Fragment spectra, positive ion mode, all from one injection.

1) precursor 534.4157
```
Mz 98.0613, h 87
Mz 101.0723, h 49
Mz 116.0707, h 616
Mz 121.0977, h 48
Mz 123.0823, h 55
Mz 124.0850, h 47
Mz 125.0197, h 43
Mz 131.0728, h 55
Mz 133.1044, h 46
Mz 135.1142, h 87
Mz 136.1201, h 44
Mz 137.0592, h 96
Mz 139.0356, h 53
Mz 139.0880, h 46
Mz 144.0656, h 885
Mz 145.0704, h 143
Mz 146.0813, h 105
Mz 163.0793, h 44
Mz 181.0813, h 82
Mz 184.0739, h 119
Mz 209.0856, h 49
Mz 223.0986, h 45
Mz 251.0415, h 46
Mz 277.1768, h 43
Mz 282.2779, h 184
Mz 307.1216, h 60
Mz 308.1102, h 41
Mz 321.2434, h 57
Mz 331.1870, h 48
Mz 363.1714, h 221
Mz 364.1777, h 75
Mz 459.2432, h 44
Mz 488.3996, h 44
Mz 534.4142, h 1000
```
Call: Best ion formula, uncertain: C32H56NO5+. Estimated probability 0.52. Retention time: 9.4 min.
Fragment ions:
- 116.0707: C5H10NO2+
- 137.0592: C8H9O2+
- 144.0656: C6H10NO3+
- 146.0813: C6H12NO3+
- 282.2779: C18H36NO+
- 321.2434: C20H33O3+
- 534.4142: C32H56NO5+ (precursor)

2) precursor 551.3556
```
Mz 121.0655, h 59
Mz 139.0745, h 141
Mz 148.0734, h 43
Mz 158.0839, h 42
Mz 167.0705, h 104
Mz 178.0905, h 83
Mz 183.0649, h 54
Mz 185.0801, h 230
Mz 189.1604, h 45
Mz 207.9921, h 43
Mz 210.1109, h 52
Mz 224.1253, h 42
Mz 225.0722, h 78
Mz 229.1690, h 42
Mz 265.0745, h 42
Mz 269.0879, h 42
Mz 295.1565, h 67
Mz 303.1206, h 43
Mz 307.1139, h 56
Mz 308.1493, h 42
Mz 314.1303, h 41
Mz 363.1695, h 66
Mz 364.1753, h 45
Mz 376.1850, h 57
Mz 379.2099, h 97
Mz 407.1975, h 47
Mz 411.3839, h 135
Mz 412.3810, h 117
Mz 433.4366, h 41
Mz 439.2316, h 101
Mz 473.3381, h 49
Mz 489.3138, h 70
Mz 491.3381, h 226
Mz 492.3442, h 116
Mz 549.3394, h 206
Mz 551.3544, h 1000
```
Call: Best ion formula, uncertain: C31H51O8+. This scan alone may not settle the call. Retention time: 9.5 min.

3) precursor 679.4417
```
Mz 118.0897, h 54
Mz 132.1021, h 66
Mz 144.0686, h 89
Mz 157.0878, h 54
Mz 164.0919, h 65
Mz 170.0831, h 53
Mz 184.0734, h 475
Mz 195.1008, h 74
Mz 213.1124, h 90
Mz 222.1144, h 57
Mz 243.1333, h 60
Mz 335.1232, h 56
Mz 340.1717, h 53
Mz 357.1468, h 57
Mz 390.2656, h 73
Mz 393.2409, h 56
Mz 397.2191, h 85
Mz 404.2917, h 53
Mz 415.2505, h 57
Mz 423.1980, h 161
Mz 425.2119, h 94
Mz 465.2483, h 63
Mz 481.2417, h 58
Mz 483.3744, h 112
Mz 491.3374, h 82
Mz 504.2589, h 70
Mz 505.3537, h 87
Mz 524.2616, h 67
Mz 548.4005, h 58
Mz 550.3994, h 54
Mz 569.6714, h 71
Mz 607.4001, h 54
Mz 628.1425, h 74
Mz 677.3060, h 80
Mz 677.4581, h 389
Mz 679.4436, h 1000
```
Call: Losses from the precursor: C5H7NO3 to 550.3994. Low-mass fragments fit 132.1021 C6H14NO2+. Retention time: 9.6 min.

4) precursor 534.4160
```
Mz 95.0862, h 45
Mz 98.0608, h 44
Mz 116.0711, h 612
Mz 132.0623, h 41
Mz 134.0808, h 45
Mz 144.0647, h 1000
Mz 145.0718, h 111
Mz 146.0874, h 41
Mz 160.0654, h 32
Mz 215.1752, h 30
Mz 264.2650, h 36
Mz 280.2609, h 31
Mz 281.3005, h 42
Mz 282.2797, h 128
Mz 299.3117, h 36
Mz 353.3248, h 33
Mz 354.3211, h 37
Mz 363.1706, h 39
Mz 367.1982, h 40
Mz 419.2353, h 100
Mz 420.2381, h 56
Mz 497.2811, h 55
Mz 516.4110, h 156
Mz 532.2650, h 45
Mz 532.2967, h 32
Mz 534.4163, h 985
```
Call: Best ion formula, uncertain: C32H56NO5+. Estimated probability 0.67. Retention time: 9.6 min.
Fragment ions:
- 95.0862: C7H11+
- 98.0608: C5H8NO+
- 116.0711: C5H10NO2+
- 134.0808: C5H12NO3+
- 144.0647: C6H10NO3+
- 282.2797: C18H36NO+
- 534.4163: C32H56NO5+ (precursor)

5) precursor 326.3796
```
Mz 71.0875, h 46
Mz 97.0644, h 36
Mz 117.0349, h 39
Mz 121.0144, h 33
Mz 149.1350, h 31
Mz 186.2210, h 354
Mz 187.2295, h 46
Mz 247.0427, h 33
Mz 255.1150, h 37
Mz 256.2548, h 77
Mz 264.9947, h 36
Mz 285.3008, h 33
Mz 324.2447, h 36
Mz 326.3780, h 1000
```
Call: [M]+ of C22H48N; probably Didecyl-dimethylammonium, CCCCCCCCCC[N+](C)(C)CCCCCCCCCC or a near isomer. This scan alone may not settle the call. Estimated probability 0.89. Retention time: 9.6 min.
Ranked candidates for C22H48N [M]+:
- Didecyl-dimethylammonium, CCCCCCCCCC[N+](C)(C)CCCCCCCCCC, p=0.89
- none of these, p=0.11
Fragment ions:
- 186.2210: C12H28N+
- 326.3780: C22H48N+ (precursor)

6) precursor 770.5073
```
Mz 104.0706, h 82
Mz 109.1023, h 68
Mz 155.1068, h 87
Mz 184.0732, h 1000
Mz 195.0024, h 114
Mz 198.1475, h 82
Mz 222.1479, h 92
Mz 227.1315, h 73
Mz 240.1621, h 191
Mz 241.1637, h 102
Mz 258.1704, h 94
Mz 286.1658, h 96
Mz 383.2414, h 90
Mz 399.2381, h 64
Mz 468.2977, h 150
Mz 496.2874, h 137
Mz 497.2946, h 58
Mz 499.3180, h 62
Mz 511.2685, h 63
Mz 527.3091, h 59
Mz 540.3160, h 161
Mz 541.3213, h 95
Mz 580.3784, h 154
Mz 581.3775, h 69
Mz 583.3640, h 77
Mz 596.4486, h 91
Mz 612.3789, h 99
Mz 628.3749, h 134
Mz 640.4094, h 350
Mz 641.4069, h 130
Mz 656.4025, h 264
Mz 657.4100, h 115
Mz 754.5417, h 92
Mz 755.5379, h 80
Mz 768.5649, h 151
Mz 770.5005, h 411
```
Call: Low-mass fragments fit 155.1068 C9H15O2+, 104.0706 C4H10NO2+. Retention time: 9.6 min.

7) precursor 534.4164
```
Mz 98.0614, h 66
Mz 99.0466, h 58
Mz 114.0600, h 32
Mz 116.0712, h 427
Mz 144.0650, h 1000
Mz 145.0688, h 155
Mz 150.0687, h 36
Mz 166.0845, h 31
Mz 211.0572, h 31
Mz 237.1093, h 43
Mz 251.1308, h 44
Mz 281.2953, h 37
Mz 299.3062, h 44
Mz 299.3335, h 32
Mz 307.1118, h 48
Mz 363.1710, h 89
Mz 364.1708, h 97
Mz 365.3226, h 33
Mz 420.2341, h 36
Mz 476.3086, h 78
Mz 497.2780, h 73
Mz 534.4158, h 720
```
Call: Best ion formula, uncertain: C32H56NO5+. This scan alone may not settle the call. Estimated probability 0.74. Retention time: 9.6 min.
Fragment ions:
- 116.0712: C5H10NO2+
- 144.0650: C6H10NO3+
- 534.4158: C32H56NO5+ (precursor)

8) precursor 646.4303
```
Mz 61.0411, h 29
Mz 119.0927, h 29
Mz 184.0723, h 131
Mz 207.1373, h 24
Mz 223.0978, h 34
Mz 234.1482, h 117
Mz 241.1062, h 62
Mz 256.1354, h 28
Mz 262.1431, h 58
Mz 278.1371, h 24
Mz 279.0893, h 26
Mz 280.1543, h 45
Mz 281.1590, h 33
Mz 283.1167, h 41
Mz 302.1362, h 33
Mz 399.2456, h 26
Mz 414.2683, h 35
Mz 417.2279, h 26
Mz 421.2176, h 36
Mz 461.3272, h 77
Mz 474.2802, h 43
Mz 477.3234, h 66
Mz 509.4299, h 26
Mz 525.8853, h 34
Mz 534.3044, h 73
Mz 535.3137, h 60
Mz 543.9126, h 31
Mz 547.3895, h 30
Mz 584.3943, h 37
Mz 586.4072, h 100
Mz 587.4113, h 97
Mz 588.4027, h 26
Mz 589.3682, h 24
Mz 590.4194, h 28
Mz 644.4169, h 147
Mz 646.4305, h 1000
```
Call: No confident match or formula. Retention time: 9.6 min.

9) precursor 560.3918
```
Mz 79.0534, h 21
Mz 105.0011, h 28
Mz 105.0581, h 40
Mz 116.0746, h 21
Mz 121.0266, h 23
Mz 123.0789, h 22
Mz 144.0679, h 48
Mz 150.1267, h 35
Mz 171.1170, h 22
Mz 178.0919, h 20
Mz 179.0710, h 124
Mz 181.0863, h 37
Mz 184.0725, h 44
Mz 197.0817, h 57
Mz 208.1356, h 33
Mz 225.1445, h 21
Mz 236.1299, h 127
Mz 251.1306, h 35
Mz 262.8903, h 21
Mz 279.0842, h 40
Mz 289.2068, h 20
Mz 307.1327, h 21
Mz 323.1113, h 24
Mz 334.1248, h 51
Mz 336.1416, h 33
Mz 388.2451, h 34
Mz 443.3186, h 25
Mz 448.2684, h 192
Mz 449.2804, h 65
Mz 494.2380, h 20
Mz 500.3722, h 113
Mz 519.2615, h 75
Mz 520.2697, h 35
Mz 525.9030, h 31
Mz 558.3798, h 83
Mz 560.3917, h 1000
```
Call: Best ion formula, uncertain: C33H54NO6+. This scan alone may not settle the call. Retention time: 9.6 min.

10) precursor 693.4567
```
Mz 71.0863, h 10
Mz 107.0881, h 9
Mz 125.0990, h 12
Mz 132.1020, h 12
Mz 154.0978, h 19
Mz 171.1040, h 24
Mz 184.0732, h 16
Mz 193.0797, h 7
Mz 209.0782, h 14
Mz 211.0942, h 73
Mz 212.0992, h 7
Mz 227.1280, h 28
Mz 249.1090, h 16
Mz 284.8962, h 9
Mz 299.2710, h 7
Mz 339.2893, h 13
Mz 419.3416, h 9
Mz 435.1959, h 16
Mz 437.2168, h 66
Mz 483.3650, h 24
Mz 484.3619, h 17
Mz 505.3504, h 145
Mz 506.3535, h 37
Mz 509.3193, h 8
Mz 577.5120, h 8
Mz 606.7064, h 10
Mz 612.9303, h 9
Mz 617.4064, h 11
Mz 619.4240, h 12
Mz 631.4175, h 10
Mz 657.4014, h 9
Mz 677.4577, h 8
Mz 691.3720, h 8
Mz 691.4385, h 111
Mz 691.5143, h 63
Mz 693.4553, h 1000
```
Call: Best ion formula, uncertain: C37H66NaO10+. Retention time: 9.6 min.
Fragment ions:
- 71.0863: C5H11+
- 209.0782: C9H14NaO4+
- 211.0942: C9H16NaO4+
- 227.1280: C12H19O4+
- 249.1090: C12H18NaO4+
- 339.2893: C21H39O3+
- 437.2168: C21H34NaO8+
- 483.3650: C26H52NaO6+
- 693.4553: C37H66NaO10+ (precursor)

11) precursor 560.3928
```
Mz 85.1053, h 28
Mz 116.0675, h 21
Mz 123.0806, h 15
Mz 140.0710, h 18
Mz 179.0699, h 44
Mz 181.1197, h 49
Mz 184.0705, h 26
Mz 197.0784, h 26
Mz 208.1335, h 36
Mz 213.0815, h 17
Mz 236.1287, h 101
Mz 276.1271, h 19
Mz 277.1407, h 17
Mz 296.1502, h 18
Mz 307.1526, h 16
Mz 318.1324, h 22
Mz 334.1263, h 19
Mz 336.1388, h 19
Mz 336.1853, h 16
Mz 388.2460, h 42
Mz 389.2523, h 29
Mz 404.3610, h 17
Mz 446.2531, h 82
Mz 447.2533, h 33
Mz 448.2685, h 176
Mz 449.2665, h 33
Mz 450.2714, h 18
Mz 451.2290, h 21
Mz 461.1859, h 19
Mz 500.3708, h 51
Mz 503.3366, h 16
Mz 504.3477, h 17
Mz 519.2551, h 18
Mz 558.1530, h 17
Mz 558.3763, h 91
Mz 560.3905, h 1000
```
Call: Losses from the precursor: C2H4O2 to 500.3708. Low-mass fragments fit 140.0710 C7H10NO2+, 123.0806 C8H11O+. Retention time: 9.7 min.

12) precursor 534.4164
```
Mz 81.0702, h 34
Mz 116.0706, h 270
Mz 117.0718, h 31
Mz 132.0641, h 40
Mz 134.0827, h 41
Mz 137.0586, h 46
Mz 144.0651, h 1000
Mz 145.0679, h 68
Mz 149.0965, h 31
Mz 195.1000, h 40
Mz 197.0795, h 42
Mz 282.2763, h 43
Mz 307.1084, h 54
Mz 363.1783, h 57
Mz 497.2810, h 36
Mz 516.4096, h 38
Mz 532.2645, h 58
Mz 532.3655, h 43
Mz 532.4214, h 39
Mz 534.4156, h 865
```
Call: Best ion formula, uncertain: C32H56NO5+. This scan alone may not settle the call. Estimated probability 0.74. Retention time: 9.7 min.
Fragment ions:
- 116.0706: C5H10NO2+
- 144.0651: C6H10NO3+
- 534.4156: C32H56NO5+ (precursor)

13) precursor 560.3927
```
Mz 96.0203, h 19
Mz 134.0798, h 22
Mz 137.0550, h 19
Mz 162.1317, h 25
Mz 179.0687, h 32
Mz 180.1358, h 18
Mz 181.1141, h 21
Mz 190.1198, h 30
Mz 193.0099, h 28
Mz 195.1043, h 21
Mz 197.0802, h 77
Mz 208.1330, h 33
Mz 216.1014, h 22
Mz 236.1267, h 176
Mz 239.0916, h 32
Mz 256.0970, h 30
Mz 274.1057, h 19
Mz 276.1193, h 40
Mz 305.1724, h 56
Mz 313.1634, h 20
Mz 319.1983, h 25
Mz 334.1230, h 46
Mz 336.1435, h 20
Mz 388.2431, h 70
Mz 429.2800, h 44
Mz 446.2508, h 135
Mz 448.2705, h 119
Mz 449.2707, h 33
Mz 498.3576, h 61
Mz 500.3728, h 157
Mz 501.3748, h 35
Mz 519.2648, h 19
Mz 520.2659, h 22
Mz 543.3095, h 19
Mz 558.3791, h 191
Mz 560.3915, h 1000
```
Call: C31H55NNaO6+; most likely C31H55NO6 as [M+Na]+. No structure assigned. This scan alone may not settle the call. Estimated probability 0.78. Retention time: 9.7 min.
Fragment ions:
- 179.0687: C8H12NaO3+
- 180.1358: C9H19NNaO+
- 190.1198: C10H17NNaO+
- 193.0099: C7H6NaO5+
- 195.1043: C14H13N+•
- 197.0802: C10H13O4+
- 208.1330: C12H18NO2+
- 216.1014: C13H14NO2+
- 236.1267: C11H19NNaO3+
- 239.0916: C12H15O5+
- 274.1057: C13H17NNaO4+
- 276.1193: C13H19NNaO4+
- 305.1724: C16H26NaO4+
- 336.1435: C15H23NNaO6+
- 446.2508: C23H37NNaO6+
- 560.3915: C31H55NNaO6+ (precursor)

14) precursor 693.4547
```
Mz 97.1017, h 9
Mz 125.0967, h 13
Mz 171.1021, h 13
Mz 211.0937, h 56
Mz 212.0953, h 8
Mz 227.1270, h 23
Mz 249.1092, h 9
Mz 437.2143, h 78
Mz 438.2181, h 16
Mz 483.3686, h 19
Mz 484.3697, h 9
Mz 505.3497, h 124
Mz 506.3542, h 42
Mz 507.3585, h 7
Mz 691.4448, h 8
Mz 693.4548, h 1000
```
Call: Best ion formula, uncertain: C37H66NaO10+. Retention time: 9.7 min.
Fragment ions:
- 97.1017: C7H13+
- 125.0967: C8H13O+
- 171.1021: C9H15O3+
- 211.0937: C9H16NaO4+
- 227.1270: C12H19O4+
- 249.1092: C12H18NaO4+
- 437.2143: C21H34NaO8+
- 483.3686: C28H51O6+
- 505.3497: C28H50NaO6+
- 693.4548: C37H66NaO10+ (precursor)

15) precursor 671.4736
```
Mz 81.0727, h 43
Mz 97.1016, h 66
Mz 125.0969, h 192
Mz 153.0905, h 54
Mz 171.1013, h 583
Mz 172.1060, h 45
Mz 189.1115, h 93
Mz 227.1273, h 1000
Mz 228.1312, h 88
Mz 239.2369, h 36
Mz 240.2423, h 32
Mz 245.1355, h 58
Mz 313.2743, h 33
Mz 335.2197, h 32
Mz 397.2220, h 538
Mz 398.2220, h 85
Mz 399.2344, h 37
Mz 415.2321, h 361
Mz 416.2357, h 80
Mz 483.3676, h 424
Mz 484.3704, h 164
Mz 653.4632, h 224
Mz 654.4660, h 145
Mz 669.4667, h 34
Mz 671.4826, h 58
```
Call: Best ion formula, uncertain: C37H67O10+. Retention time: 9.7 min.
Fragment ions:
- 97.1016: C7H13+
- 125.0969: C8H13O+
- 153.0905: C9H13O2+
- 171.1013: C9H15O3+
- 189.1115: C9H17O4+
- 227.1273: C12H19O4+
- 397.2220: C21H33O7+
- 415.2321: C21H35O8+
- 483.3676: C28H51O6+
- 653.4632: C37H65O9+ (loss of H2O)

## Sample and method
Acquired on: impact
Study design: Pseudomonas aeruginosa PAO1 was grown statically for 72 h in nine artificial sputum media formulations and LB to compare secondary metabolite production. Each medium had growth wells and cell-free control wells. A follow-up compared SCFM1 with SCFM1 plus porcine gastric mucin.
Sample metadata: medium: Soothill artificial sputum medium; setting: static 24-well plate, 37 C; run type: medium control; time: 72 h
Project: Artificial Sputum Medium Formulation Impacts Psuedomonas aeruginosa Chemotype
